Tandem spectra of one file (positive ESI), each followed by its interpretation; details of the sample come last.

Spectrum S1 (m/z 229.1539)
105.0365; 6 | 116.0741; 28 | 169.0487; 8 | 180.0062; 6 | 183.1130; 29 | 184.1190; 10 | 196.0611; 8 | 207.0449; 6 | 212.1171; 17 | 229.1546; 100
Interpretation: Neutral losses: C2H6O to 183.1130. The ion is C11H21N2O3+. This scan alone may not settle the call. Elutes at 0.8 min.

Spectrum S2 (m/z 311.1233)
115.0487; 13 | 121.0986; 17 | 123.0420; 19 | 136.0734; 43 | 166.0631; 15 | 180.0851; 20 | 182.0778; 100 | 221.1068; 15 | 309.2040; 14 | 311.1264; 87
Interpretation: Tentative formulas, best first: C14H19N2O6+ (34% of fragment height). Elutes at 0.8 min.

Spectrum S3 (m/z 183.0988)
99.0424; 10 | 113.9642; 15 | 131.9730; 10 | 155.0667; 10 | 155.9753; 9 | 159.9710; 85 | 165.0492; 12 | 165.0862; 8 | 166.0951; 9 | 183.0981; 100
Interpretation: Reads as inorganic or metal-containing ion. This scan alone may not settle the call. (p = 0.78). Elutes at 0.8 min.

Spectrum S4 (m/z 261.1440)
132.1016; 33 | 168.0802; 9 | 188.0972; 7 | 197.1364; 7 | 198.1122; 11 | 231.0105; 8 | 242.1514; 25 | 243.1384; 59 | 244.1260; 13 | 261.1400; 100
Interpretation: Neutral losses: C5H7NO3 to 132.1016. By mass alone: 132.1016 C6H14NO2+. Elutes at 0.8 min.

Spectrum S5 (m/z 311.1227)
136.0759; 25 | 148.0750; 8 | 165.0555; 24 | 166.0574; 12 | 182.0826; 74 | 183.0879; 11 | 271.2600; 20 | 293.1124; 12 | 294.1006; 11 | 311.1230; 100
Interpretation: Neutral losses: H2O to 293.1124. Likely Glutamyltyrosine, NC(CCC(=O)NC(Cc1ccc(O)cc1)C(=O)O)C(=O)O or a close isomer (C14H18N2O6, [M+H]+). Likely class: Carboxylic acids and derivatives. (p = 0.75). Elutes at 0.8 min.
Ranked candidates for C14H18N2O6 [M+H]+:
- Glutamyltyrosine, NC(CCC(=O)NC(Cc1ccc(O)cc1)C(=O)O)C(=O)O: 41%
- alpha-Glutamyl-Tyrosine, NC(CCC(=O)O)C(=O)NC(Cc1ccc(O)cc1)C(=O)O: 17%
- NC(CCC(=O)NC(Cc1cccc(O)c1)C(=O)O)C(=O)O (in silico): 3%
- none of these: 39%

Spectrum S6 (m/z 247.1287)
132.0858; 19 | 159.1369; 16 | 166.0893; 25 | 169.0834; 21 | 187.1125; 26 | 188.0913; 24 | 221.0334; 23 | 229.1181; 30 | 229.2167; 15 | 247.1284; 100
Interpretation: Neutral losses: H2O to 229.1181. The ion is C10H19N2O5+. This scan alone may not settle the call. Elutes at 0.8 min.

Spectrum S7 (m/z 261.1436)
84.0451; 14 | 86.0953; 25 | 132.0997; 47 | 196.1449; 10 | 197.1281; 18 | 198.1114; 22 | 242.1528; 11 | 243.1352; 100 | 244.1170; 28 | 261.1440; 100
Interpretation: Neutral losses: NH3 to 244.1170, CH2O2 + H2O to 197.1281. Peaks explained: 244.1170 C11H18NO5+, 198.1114 C10H16NO3+, 86.0953 C5H12N+. The ion is C11H21N2O5+. Elutes at 0.9 min.

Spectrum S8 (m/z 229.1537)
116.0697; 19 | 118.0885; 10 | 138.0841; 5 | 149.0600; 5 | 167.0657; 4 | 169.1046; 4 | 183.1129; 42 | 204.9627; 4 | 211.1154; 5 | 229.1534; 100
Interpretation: Neutral losses: C2H6O to 183.1129. Likely formula C11H20N2O3 ([M+H]+, ion C11H21N2O3+). Likely class: Carboxylic acids and derivatives. This scan alone may not settle the call. (p = 0.91). Elutes at 0.9 min.
Ranked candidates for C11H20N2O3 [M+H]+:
- H-Ile-Pro-OH, CCC(C)C(N)C(=O)N1CCCC1C(=O)O: 17%
- Leucylproline, CC(C)CC(N)C(=O)N1CCCC1C(=O)O: 9%
- none of these: 74%

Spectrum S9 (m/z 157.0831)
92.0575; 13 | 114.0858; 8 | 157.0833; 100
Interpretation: Tentative composition C6H14NaO3+. This ion alone may not settle the call. Elutes at 0.9 min.

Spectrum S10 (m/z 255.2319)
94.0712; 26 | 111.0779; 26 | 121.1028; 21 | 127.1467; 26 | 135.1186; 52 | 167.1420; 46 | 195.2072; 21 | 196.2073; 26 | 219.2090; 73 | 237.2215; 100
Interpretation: Neutral losses: H2O to 237.2215. Likely formula C16H30O2 ([M+H]+, ion C16H31O2+). (p = 0.87). Elutes at 0.9 min.

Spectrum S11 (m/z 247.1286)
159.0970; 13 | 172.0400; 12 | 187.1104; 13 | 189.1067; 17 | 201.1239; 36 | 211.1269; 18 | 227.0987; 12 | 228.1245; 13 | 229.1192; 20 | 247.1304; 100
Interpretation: Neutral losses: H2O to 229.1192, CH2O2 to 201.1239. Elutes at 0.9 min.

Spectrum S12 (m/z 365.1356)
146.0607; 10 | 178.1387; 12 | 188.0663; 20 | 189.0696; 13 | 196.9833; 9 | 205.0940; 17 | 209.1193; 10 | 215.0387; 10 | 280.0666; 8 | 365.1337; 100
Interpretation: Tentative composition C20H22NaO5+. This ion alone may not settle the call. Elutes at 0.9 min.

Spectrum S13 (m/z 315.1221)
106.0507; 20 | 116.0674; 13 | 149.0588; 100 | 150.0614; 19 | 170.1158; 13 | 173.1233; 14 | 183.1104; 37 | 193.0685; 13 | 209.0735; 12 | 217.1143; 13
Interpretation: Tentative composition C18H19O5+. Much of the strong signal is not assigned to this ion. Elutes at 0.9 min.

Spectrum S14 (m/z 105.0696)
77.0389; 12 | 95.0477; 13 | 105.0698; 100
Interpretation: Neutral losses: C2H4 to 77.0389. The ion is C8H9+. This ion alone may not settle the call. Elutes at 0.9 min.

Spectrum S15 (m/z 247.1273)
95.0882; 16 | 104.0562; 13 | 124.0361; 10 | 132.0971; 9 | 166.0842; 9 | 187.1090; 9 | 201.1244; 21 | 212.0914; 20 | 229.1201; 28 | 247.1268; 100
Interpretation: Neutral losses: H2O + NH3 to 212.0914. Tentative composition C10H19N2O5+. This scan alone may not settle the call. Elutes at 1.0 min.

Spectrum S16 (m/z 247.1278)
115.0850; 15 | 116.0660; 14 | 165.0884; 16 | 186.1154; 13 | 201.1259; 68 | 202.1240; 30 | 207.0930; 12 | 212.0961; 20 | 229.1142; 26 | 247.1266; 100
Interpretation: Neutral losses: C5H8O4 to 115.0850. Tentative composition C10H19N2O5+. This scan alone may not settle the call. Elutes at 1.0 min.

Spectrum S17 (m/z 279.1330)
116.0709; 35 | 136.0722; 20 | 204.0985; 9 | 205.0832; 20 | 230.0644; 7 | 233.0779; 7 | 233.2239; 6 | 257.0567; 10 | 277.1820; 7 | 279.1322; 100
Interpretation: [M+H]+ of C14H18N2O4; a weak lead is tyrosyl-proline, NC(Cc1ccc(O)cc1)C(=O)N1CCCC1C(=O)O or something close to it. Elutes at 1.0 min.

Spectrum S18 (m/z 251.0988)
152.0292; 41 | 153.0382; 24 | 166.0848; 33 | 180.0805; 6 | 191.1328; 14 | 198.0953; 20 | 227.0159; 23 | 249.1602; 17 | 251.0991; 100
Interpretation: Tentative composition C10H16N2NaO4+. This ion alone may not settle the call. Elutes at 1.0 min.

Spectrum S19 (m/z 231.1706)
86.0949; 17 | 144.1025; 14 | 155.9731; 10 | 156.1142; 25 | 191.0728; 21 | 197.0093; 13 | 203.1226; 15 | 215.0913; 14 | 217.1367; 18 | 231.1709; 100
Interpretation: Tentative composition C11H23N2O3+. This scan alone may not settle the call. Elutes at 1.0 min.

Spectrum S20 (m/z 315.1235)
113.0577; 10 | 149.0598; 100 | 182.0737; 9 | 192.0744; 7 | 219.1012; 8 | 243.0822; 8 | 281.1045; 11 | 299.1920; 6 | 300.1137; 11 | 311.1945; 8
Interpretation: Likely Diethylene glycol dibenzoate, O=C(OCCOCCOC(=O)c1ccccc1)c1ccccc1 (C18H18O5, [M+H]+). This scan alone may not settle the call. (p = 0.75). Elutes at 1.0 min.
Ranked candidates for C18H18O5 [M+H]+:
- Diethylene glycol dibenzoate, O=C(OCCOCCOC(=O)c1ccccc1)c1ccccc1: 75%
- none of these: 25%

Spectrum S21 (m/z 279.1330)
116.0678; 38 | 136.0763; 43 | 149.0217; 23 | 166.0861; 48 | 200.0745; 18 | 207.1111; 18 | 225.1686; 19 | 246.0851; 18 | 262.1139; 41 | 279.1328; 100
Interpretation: Tentative composition C14H19N2O4+. This scan alone may not settle the call. Elutes at 1.0 min.

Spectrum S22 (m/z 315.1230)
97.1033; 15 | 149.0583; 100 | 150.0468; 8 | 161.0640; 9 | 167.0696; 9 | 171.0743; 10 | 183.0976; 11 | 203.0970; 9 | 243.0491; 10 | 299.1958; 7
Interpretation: Likely Diethylene glycol dibenzoate, O=C(OCCOCCOC(=O)c1ccccc1)c1ccccc1 (C18H18O5, [M+H]+). This scan alone may not settle the call. (p = 0.81). Elutes at 1.1 min.
Ranked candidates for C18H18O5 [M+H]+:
- Diethylene glycol dibenzoate, O=C(OCCOCCOC(=O)c1ccccc1)c1ccccc1: 81%
- none of these: 19%

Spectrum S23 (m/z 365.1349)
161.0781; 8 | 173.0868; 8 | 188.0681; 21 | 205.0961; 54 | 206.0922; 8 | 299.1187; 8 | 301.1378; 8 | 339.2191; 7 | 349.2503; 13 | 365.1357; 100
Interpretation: Tentative composition C20H22NaO5+. This ion alone may not settle the call. Elutes at 1.1 min.

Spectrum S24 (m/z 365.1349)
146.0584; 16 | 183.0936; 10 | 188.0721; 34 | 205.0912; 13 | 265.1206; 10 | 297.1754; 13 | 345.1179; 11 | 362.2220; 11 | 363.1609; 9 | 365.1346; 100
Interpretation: Tentative composition C20H22NaO5+. This ion alone may not settle the call. Elutes at 1.1 min.

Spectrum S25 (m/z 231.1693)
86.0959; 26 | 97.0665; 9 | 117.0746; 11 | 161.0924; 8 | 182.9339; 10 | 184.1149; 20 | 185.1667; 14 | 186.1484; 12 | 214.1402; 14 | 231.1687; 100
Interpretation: Neutral losses: CH3NO to 186.1484. Likely formula C11H22N2O3 ([M+H]+, ion C11H23N2O3+). Elutes at 1.1 min.

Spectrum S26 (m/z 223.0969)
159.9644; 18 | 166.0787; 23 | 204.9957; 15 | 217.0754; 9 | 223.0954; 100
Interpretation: Tentative composition C12H15O4+. This scan alone may not settle the call. Elutes at 1.1 min.

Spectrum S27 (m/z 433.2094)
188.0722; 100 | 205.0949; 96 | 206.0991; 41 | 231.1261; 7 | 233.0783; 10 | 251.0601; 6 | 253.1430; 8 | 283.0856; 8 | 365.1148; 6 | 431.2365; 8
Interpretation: Tentative composition C21H29N4O6+. This scan alone may not settle the call. Elutes at 1.2 min.

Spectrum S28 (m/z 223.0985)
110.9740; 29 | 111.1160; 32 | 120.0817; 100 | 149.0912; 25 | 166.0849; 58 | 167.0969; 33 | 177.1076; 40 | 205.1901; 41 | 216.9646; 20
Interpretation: By mass alone: 149.0912 C5H13N2O3+, 111.1160 C8H15+. Elutes at 1.3 min.

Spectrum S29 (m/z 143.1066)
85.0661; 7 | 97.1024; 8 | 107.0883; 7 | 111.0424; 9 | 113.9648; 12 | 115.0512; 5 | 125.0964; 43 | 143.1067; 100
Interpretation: Neutral losses: H2O to 125.0964, CH2O2 to 97.1024. The ion is C8H15O2+. This scan alone may not settle the call. Elutes at 1.3 min.

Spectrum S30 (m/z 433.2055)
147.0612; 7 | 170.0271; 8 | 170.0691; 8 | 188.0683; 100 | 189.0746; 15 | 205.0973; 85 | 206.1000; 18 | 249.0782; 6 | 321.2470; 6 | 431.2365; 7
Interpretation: Likely formula C21H28N4O6 ([M+H]+, ion C21H29N4O6+). This scan alone may not settle the call. (p = 0.77). Elutes at 1.3 min.

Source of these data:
Sample origin: Homo sapiens
Instrument: maXis
Preparation in this study: Skin swabs from face locations; LC-MS/MS on a maXis QTOF instrument.
Treatment: Colgate facial cleanser
Time: day 1, 8 hours after first use
Material: facial skin swab
Dataset: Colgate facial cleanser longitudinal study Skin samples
